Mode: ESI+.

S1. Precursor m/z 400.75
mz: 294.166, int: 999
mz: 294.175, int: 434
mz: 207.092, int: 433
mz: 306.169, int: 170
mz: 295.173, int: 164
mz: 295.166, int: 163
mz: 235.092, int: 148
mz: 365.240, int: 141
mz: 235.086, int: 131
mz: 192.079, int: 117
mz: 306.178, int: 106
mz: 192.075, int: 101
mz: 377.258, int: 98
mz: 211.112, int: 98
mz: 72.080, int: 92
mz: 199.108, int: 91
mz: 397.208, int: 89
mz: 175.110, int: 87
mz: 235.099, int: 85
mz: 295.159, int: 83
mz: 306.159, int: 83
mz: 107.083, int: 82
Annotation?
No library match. Formula: undetermined. Observed at 24.4 min.

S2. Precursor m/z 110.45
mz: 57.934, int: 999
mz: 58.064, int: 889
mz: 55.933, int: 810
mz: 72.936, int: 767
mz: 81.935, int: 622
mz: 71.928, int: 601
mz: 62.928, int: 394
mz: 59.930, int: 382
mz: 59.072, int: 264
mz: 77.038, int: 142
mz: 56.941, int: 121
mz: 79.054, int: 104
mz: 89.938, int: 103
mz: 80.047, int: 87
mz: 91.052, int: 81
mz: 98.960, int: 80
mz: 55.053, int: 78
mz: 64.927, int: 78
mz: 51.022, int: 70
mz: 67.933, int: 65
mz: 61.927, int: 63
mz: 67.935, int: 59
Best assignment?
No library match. Formula: undetermined. Observed at 24.4 min.

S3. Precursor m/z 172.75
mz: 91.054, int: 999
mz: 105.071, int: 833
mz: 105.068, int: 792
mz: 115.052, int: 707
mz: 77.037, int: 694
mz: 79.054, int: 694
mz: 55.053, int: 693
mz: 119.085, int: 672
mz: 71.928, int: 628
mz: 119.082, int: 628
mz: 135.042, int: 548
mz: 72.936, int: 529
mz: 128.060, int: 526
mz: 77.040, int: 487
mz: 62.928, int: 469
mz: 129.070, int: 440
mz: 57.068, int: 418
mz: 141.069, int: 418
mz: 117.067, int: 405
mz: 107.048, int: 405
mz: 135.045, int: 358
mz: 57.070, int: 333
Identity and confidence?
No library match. Formula: undetermined. Observed at 24.4 min.

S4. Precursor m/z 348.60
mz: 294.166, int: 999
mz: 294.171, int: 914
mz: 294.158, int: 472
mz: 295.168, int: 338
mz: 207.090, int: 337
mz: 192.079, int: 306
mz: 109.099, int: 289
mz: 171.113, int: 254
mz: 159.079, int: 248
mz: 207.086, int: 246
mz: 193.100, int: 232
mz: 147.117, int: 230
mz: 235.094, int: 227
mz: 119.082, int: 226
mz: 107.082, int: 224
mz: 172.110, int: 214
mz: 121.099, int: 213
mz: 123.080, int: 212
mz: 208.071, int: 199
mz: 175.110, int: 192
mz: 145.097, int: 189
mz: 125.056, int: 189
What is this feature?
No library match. Formula: undetermined. Low-mass fragments fit 147.117 C11H15+, 107.082 C3H11N2O2+. Observed at 24.4 min.

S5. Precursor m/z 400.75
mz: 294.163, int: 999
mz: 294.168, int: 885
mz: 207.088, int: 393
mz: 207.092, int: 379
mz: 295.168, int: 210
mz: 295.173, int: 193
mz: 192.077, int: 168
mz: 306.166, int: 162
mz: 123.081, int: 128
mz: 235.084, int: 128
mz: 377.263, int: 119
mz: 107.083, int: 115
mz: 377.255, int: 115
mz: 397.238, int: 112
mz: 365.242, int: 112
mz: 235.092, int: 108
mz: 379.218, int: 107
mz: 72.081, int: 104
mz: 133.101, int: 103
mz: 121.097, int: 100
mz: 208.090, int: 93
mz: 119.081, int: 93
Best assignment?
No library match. Formula: undetermined. Low-mass fragments fit 121.097 C4H13N2O2+, 72.081 C4H10N+. Observed at 24.4 min.

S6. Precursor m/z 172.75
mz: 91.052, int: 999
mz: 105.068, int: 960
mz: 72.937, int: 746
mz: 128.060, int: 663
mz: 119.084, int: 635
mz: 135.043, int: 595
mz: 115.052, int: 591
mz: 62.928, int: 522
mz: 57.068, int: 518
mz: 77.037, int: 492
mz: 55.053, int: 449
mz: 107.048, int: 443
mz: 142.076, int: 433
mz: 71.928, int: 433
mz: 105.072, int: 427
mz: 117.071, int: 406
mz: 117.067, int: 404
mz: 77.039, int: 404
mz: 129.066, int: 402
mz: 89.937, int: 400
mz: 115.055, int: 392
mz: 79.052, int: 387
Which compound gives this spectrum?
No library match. Formula: undetermined. Observed at 24.4 min.

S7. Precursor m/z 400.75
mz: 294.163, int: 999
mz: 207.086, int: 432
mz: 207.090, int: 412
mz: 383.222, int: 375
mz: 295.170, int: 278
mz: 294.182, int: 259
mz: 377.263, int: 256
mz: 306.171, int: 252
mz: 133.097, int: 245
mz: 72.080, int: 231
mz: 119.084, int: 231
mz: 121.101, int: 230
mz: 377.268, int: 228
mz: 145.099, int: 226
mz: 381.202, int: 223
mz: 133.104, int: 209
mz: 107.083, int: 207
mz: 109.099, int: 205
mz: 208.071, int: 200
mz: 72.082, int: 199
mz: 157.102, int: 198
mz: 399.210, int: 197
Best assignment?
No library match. Formula: undetermined. Observed at 24.4 min.

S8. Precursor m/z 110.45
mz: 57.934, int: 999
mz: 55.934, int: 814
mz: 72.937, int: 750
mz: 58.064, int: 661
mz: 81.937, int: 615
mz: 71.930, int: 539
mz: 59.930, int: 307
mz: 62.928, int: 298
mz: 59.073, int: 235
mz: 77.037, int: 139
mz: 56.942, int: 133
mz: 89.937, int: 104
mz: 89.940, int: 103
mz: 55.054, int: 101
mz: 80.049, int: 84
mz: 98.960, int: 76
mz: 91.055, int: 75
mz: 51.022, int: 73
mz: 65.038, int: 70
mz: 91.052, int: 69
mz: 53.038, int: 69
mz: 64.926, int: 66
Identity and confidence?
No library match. Formula: undetermined. Observed at 24.4 min.

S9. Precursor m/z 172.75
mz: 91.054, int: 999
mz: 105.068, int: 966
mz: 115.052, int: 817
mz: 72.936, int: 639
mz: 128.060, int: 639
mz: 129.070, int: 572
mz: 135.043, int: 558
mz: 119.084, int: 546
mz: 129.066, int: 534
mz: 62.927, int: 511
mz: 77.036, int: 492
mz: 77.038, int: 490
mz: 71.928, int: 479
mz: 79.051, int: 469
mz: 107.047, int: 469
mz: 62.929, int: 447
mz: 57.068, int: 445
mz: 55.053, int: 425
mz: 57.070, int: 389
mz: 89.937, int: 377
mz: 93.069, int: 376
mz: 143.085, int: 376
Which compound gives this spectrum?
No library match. Formula: undetermined. Observed at 24.4 min.

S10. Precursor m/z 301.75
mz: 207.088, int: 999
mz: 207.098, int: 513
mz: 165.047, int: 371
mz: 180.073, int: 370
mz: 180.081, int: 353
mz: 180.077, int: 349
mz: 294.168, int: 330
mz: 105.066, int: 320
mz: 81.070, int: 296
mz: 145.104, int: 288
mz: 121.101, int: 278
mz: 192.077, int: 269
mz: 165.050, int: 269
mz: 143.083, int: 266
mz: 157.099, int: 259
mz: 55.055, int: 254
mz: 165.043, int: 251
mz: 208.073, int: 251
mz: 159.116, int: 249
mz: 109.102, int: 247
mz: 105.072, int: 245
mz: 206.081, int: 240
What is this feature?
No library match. Formula: undetermined. Low-mass fragments fit 81.070 C6H9+. Observed at 24.4 min.

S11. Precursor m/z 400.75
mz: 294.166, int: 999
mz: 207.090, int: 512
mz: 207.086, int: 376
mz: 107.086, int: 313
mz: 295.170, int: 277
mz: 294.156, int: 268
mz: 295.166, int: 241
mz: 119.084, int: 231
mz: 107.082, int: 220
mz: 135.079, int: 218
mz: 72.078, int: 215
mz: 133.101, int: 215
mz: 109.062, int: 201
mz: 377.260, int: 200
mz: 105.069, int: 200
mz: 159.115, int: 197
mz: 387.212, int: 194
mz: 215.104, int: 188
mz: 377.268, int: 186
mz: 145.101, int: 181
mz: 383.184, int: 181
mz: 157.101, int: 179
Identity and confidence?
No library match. Formula: undetermined. Low-mass fragments fit 107.082 C3H11N2O2+. Observed at 24.4 min.

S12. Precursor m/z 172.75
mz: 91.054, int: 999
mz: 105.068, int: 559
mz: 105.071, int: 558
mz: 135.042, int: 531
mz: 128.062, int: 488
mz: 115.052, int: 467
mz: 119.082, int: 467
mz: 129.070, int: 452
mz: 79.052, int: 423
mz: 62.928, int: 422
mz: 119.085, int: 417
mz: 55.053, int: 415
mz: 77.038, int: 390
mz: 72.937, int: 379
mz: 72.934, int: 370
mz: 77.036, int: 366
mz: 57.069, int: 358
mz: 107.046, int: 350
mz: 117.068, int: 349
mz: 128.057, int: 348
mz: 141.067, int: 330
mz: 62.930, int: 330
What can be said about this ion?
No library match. Formula: undetermined. Observed at 24.4 min.

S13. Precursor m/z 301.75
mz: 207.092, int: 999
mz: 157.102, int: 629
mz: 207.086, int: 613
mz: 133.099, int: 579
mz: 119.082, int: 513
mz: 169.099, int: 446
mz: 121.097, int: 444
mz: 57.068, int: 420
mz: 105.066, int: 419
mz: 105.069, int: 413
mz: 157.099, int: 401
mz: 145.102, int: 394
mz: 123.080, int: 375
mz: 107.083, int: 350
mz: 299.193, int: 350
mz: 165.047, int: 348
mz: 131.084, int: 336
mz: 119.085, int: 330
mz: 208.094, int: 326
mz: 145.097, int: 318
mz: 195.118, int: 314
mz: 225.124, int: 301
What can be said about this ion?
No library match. Formula: undetermined. Observed at 24.4 min.

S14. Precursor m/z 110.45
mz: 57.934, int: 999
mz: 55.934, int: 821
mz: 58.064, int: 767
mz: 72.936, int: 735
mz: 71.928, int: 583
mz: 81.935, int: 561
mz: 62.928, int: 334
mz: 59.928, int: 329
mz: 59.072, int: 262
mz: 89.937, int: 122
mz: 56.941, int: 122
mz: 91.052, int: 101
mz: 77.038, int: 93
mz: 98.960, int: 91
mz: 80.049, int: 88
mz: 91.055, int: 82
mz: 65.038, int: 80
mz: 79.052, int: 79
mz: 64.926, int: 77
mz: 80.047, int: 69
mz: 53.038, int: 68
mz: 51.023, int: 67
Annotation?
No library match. Formula: undetermined. Observed at 24.4 min.

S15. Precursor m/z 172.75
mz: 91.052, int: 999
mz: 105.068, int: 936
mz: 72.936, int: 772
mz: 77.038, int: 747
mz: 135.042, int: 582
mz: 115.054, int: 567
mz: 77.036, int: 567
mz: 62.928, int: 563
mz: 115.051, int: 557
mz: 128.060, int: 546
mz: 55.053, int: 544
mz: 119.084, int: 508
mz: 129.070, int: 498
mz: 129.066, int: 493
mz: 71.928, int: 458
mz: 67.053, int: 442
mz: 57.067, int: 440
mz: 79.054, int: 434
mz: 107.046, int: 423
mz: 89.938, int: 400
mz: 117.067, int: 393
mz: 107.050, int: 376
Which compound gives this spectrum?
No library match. Formula: undetermined. Observed at 24.4 min.

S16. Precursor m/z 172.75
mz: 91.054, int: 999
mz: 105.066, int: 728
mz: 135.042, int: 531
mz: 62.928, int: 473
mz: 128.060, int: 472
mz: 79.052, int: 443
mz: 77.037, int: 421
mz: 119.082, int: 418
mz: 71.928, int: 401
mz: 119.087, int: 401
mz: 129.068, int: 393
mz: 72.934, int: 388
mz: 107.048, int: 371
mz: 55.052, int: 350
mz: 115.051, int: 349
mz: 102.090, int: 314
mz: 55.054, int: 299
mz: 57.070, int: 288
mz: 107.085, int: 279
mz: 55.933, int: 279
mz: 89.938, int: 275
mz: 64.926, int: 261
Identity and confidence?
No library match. Formula: undetermined. Observed at 24.4 min.

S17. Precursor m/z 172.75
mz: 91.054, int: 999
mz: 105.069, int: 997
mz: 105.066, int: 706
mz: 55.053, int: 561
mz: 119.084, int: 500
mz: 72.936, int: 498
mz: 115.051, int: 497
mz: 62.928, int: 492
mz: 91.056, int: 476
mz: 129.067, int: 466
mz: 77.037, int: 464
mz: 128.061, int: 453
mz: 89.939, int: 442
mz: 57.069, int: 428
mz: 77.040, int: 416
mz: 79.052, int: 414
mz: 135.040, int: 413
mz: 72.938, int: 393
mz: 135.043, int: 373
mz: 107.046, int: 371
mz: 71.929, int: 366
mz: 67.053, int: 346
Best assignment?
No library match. Formula: undetermined. Observed at 24.4 min.

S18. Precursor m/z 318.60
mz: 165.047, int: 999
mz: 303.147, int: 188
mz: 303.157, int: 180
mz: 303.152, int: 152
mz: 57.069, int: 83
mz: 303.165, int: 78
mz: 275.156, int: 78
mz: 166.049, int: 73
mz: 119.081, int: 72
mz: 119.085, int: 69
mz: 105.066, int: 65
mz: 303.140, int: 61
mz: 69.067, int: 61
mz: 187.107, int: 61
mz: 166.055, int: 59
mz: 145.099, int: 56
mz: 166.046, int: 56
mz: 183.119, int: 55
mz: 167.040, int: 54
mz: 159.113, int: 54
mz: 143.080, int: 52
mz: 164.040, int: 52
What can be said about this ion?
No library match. Formula: undetermined. Low-mass fragments fit 105.066 C3H9N2O2+. Observed at 24.4 min.

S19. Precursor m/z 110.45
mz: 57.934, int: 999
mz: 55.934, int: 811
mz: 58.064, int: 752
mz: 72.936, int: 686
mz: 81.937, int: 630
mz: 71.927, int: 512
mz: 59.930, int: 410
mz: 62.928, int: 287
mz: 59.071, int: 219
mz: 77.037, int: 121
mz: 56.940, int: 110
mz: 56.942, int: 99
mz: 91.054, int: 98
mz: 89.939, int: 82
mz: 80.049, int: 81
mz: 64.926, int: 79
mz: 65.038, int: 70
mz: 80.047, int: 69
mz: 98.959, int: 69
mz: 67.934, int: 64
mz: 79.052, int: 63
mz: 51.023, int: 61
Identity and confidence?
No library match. Formula: undetermined. Observed at 24.5 min.

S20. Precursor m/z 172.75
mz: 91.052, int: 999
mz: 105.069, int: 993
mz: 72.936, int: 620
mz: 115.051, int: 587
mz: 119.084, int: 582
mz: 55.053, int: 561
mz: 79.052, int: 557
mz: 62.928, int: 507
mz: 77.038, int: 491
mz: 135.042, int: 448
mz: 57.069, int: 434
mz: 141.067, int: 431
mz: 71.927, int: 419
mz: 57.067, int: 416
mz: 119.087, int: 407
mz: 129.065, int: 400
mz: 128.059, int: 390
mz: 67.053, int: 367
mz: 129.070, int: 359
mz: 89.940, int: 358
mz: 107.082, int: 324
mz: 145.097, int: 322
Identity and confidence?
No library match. Formula: undetermined. Observed at 24.5 min.

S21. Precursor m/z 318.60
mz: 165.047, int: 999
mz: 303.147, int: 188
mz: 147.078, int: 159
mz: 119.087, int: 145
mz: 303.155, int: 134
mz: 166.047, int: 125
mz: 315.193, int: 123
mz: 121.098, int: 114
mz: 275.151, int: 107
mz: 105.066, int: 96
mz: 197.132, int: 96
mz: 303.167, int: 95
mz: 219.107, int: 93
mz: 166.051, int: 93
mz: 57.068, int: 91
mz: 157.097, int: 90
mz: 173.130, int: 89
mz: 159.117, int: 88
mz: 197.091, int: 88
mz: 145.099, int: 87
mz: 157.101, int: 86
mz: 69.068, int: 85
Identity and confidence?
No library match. Formula: undetermined. Low-mass fragments fit 105.066 C3H9N2O2+. Observed at 24.5 min.

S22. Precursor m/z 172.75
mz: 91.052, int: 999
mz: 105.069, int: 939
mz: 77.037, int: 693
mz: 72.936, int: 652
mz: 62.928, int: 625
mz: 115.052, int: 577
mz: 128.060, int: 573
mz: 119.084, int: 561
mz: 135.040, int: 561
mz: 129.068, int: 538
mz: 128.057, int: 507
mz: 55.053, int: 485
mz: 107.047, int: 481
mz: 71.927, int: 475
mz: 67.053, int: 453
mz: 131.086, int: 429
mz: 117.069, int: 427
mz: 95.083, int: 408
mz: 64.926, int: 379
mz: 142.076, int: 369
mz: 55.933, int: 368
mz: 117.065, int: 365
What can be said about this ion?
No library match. Formula: undetermined. Observed at 24.5 min.

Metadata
Study organism: Water
This injection: method: in-house method, reversed-phase LC-HRMS; material: drinking water passive sampler extract
Accession: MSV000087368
